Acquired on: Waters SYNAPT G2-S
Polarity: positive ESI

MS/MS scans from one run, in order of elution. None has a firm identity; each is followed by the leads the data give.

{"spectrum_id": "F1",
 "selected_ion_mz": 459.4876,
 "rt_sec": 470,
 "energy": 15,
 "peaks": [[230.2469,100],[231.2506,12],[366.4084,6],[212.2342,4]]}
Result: Fragment formulas: 366.4084 C25H52N+, 230.2469 C14H32NO+, 212.2342 C14H30N+. Ion formula probably C28H63N2O2+. Confidence 0.71.

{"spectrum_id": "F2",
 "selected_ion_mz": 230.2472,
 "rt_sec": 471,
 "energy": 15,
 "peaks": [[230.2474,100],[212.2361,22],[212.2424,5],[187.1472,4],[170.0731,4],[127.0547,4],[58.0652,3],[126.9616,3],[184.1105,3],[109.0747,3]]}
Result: Main product ions: 212.2361 C14H30N+, 58.0652 C3H8N+. Ion formula probably C14H32NO+.

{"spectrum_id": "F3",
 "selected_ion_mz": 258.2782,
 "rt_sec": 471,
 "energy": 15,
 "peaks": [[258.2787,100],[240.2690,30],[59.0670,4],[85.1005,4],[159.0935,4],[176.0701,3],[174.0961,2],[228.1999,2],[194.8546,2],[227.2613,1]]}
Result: Fragment formulas: 240.2690 C16H34N+, 85.1005 C6H13+. Ion formula probably C16H36NO+. Confidence 0.55.
Chance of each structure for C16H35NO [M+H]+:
16-aminohexadecan-1-ol, NCCCCCCCCCCCCCCCCO: 0.17
not listed: 0.83
